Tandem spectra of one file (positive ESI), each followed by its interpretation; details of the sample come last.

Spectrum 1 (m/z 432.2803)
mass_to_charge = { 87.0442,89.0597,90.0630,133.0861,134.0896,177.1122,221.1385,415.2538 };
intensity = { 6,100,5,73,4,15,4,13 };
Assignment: [M+NH4]+ of C18H38O10, probably Nonaethylene glycol, OCCOCCOCCOCCOCCOCCOCCOCCOCCO. Class: Organooxygen compounds. Retention 2.5 min.
Chance of each structure for C18H38O10 [M+NH4]+: Nonaethylene glycol, OCCOCCOCCOCCOCCOCCOCCOCCOCCO 0.86; something else 0.14
Peak assignments: 87.0442: C4H7O2+; 89.0597: C4H9O2+; 133.0861: C6H13O3+; 177.1122: C8H17O4+; 221.1385: C10H21O5+; 415.2538: C18H39O10+

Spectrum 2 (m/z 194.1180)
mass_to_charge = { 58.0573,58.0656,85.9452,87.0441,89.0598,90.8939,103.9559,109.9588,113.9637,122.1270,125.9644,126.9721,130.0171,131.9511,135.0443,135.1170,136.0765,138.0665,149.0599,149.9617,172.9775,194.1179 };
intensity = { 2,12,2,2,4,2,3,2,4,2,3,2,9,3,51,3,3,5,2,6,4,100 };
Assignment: Tentative composition C11H16NO2+. Retention 2.5 min.
Chance of each structure for C11H16NO2 [M]+: (3-carboxyphenyl)methyl-trimethylazanium, C[N+](C)(C)Cc1cccc(C(=O)O)c1 0.39; (4-carboxyphenyl)methyl-trimethylazanium, C[N+](C)(C)Cc1ccc(C(=O)O)cc1 0.05; something else 0.56
Peak assignments: 58.0656: C3H8N+; 87.0441: C4H7O2+; 135.0443: C8H7O2+; 135.1170: C10H15+; 136.0765: C8H10NO+; 149.0599: C9H9O2+; 194.1179: precursor

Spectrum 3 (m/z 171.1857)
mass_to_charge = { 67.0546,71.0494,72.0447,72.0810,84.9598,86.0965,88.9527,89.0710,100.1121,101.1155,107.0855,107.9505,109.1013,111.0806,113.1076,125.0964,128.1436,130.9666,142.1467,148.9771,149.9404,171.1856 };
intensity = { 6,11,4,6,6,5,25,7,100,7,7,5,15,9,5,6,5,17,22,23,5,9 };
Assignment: Likely formula C10H22N2 ([M+H]+, ion C10H23N2+). Retention 2.6 min.
Peak assignments: 67.0546: C5H7+; 72.0810: C4H10N+; 86.0965: C5H12N+; 100.1121: C6H14N+; 113.1076: C6H13N2+; 128.1436: C8H18N+; 171.1856: precursor

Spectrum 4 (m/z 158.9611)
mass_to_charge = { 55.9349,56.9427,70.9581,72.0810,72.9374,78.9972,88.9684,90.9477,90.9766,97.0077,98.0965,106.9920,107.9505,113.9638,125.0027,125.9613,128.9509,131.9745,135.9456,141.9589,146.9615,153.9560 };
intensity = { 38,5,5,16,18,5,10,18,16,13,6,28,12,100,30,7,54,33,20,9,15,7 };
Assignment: Likely inorganic or metal-containing ion. Retention 2.6 min.

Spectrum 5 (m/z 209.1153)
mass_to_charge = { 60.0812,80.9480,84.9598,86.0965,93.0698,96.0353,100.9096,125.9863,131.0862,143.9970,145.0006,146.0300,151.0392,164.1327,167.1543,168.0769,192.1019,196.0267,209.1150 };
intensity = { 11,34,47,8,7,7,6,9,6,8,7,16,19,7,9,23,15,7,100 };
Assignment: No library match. No confident formula. Low-mass fragments fit 168.0769 C7H10N3O2+, 93.0698 C7H9+, 86.0965 C5H12N+, 60.0812 C3H10N+. Possible markers: 86.0965 (leucine or isoleucine immonium). Retention 2.6 min.

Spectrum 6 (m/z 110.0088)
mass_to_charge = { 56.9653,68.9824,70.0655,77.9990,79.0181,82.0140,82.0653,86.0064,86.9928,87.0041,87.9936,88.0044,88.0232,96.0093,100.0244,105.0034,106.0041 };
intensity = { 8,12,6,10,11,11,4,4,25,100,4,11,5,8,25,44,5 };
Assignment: Reads as magnesium adduct ion (MgC3H4NO2+). Retention 2.6 min.

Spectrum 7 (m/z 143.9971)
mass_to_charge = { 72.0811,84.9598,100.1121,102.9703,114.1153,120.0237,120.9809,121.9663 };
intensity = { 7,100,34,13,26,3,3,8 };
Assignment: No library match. No confident formula. Retention 2.7 min.

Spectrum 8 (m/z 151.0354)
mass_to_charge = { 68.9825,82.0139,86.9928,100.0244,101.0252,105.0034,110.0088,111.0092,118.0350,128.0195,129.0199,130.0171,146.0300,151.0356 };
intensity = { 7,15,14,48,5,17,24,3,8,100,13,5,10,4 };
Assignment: Reads as magnesium adduct ion (MgC5H7N2O2+). Retention 2.7 min.

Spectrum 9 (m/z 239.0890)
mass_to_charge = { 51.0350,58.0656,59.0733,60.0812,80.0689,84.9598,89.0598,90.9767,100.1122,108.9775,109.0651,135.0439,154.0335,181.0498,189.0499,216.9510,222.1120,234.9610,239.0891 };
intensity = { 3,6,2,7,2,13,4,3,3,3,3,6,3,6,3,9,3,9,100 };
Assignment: Composition C10H16NaO5+; not identified further. Another ion of the same compound would help confirm this. Retention 2.7 min.

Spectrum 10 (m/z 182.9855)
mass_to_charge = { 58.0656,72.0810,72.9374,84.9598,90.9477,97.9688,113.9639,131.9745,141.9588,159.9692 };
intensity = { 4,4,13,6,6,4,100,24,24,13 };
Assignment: Likely inorganic or metal-containing ion. Retention 2.7 min.

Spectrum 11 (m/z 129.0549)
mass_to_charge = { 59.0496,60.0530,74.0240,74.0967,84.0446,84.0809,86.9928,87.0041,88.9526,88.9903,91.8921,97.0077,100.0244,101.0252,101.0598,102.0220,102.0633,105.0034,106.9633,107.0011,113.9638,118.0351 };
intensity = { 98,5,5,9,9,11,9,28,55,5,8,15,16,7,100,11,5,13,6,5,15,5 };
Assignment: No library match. No confident formula. Mass differences fit CO to 101.0598. Low-mass fragments fit 101.0598 C5H9O2+, 84.0446 C4H6NO+, 59.0496 C3H7O+. Retention 2.8 min.

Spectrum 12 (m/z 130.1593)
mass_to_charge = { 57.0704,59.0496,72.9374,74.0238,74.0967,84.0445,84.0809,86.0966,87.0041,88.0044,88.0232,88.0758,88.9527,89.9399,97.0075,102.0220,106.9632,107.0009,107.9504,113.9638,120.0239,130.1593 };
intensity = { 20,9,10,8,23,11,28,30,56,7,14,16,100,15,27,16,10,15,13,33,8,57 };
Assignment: Tentative composition C8H20N+. This scan alone may not settle the call. Much of the strong signal is not assigned to this ion. Retention 2.8 min.

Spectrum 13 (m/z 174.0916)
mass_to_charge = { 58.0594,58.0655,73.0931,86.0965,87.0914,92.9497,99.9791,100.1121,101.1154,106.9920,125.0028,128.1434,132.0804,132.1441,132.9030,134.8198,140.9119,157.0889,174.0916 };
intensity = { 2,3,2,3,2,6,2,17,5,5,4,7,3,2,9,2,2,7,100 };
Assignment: Tentative composition C11H12NO+. This scan alone may not settle the call. Retention 2.8 min.

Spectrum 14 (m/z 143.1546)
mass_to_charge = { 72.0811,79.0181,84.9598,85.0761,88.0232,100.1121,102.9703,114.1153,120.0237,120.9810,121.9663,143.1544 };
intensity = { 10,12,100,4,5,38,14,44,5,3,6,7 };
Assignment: Likely formula C8H18N2 ([M+H]+, ion C8H19N2+). Much of the strong signal is not assigned to this ion. Retention 2.9 min.

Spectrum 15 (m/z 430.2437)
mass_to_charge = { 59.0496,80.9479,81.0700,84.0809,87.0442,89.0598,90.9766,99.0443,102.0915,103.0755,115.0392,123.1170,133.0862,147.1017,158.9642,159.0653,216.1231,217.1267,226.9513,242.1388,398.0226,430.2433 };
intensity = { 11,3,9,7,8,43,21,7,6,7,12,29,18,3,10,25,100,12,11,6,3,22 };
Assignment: Tentatively COC(=O)CCC(=O)OCCN1C(C)(C)CC(OC(=O)CCC(=O)OC)CC1(C)C (C21H35NO8, [M+H]+). Retention 2.9 min.
Chance of each structure for C21H35NO8 [M+H]+: COC(=O)CCC(=O)OCCN1C(C)(C)CC(OC(=O)CCC(=O)OC)CC1(C)C 0.66; something else 0.34
Peak assignments: 59.0496: C3H7O+; 81.0700: C6H9+; 84.0809: C5H10N+; 87.0442: C4H7O2+; 89.0598: C4H9O2+; 99.0443: C5H7O2+; 102.0915: C5H12NO+; 103.0755: C5H11O2+; 115.0392: C5H7O3+; 123.1170: C9H15+; 133.0862: C6H13O3+; 159.0653: C7H11O4+; 216.1231: C10H18NO4+; 242.1388: C12H20NO4+; 430.2433: precursor

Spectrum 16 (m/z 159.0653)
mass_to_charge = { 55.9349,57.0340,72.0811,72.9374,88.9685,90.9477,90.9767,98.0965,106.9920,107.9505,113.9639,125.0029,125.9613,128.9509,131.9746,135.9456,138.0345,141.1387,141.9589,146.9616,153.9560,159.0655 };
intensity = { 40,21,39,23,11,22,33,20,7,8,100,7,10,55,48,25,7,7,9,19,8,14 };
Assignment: Composition C7H11O4+; not identified further. This scan alone may not settle the call. Much of the strong signal is not assigned to this ion. Retention 2.9 min.

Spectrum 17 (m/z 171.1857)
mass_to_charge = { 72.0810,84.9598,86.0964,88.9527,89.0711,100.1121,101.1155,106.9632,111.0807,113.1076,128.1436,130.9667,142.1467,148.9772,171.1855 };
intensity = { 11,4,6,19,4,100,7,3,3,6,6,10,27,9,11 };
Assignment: Likely formula C10H22N2 ([M+H]+, ion C10H23N2+). Retention 2.9 min.
Chance of each structure for C10H22N2 [M+H]+: N,N,N',N'-tetraethylethene-1,2-diamine, CCN(C=CN(CC)CC)CC 0.17; something else 0.83
Peak assignments: 72.0810: C4H10N+; 86.0964: C5H12N+; 100.1121: C6H14N+; 113.1076: C6H13N2+; 128.1436: C8H18N+; 171.1855: precursor

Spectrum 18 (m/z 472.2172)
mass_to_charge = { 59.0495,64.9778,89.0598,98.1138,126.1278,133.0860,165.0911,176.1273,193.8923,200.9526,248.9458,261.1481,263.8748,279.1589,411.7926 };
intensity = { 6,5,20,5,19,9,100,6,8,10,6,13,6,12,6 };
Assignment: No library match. Tentative formulas, best first: C22H34NO10+, score 0.22. Low-mass fragments fit 133.0860 C6H13O3+, 126.1278 C8H16N+, 89.0598 C4H9O2+, 59.0495 C3H7O+. Possible markers: 89.0598 (polyethylene glycol unit). Retention 3.0 min.

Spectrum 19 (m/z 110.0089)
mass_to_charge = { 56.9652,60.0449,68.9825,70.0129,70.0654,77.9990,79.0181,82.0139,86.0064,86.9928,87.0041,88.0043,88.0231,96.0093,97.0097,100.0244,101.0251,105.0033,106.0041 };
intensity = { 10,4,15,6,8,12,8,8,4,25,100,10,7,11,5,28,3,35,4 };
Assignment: Reads as magnesium adduct ion (MgC3H4NO2+). Retention 3.0 min.

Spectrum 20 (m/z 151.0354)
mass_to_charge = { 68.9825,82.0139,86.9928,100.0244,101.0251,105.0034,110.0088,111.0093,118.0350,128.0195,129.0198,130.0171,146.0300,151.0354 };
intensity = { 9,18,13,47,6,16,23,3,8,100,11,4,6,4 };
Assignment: Reads as magnesium adduct ion (MgC5H7N2O2+). Retention 3.1 min.

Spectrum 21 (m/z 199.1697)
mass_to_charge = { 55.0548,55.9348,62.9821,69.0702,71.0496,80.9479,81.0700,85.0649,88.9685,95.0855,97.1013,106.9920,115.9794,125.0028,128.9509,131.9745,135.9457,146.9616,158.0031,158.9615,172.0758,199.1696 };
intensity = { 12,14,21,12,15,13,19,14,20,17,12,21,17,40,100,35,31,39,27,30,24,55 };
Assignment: Likely formula C12H22O2 ([M+H]+, ion C12H23O2+). Much of the strong signal is not assigned to this ion. Retention 3.1 min.

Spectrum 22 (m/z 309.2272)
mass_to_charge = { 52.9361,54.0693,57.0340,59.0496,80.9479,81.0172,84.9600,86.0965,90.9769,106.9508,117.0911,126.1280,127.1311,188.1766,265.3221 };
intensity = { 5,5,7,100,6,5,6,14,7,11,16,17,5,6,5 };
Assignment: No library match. No confident formula. Low-mass fragments fit 126.1280 C8H16N+, 117.0911 C6H13O2+, 86.0965 C5H12N+, 59.0496 C3H7O+, 57.0340 C3H5O+. Retention 3.1 min.

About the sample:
Sample origin: Homo sapiens
Mass spectrometer: Q Exactive
This injection: material: serum
Dataset: U19 T1000 Serum Untargeted Metabolomics
